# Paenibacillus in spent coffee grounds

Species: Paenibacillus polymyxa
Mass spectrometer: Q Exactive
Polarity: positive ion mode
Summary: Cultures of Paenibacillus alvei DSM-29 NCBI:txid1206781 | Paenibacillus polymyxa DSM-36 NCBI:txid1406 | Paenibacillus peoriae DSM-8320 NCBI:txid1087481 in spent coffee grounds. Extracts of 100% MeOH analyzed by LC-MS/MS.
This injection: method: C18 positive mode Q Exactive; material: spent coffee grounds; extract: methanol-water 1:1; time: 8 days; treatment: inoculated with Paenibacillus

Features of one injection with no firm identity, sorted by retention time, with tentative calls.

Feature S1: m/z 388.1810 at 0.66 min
(70.066, 100) C4H8N+; (71.069, 8); (72.081, 12) C4H10N+; (84.081, 8) C5H10N+; (86.060, 44) C4H8NO+; (86.097, 19) C5H12N+; (101.071, 7) C4H9N2O+; (114.066, 11) C4H8N3O+; (127.087, 52) C6H11N2O+; (129.102, 13) C6H13N2O+; (143.082, 11) C6H11N2O2+; (145.061, 14) C5H9N2O3+; (147.077, 14) C5H11N2O3+; (155.082, 34) C7H11N2O2+; (171.077, 21) C7H11N2O3+; (189.087, 21) C7H13N2O4+; (229.119, 7) C10H17N2O4+; (230.122, 11); (242.113, 15) C10H16N3O4+; (244.130, 20) C10H18N3O4+; (260.125, 51) C10H18N3O5+; (388.182, 11) precursor
Likely formula C15H25N5O7 ([M+H]+, ion C15H26N5O7+). Estimated probability 0.76.

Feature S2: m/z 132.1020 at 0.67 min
(68.050, 1); (69.070, 4) C5H9+ (CH5NO2 lost); (86.060, 5) C4H8NO+ (C2H6O lost); (86.097, 100) C5H12N+ (CH2O2 lost); (90.055, 31) C3H8NO2+ (C3H6 lost); (132.102, 3) precursor
Tentatively Leucine, CC(C)CC(N)C(=O)O or a related isomer (C6H13NO2, [M+H]+). Estimated probability 0.56.
Structure candidates for C6H13NO2 [M+H]+, most likely first: Leucine, CC(C)CC(N)C(=O)O 0.56; Isoleucine, CCC(C)C(N)C(=O)O 0.06; not listed 0.38

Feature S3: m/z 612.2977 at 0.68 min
(70.066, 100) C4H8N+; (72.081, 3); (86.060, 14) C4H8NO+; (127.087, 14) C6H11N2O+; (142.050, 3); (143.082, 5) C6H11N2O2+; (155.082, 9) C7H11N2O2+; (169.134, 7) C9H17N2O+; (171.077, 21) C7H11N2O3+; (183.077, 3); (187.108, 6) C8H15N2O3+; (189.087, 15) C7H13N2O4+; (197.129, 4); (211.109, 3); (217.119, 8) C9H17N2O4+; (268.129, 8) C12H18N3O4+; (272.160, 5) C12H22N3O4+; (286.140, 23) C12H20N3O5+; (442.229, 6) C19H32N5O7+; (454.230, 5) C20H32N5O7+; (456.209, 8) C19H30N5O8+; (484.241, 5) C21H34N5O8+
Ion formula probably C26H42N7O10+. A better scan would help confirm this. Estimated probability 0.76.
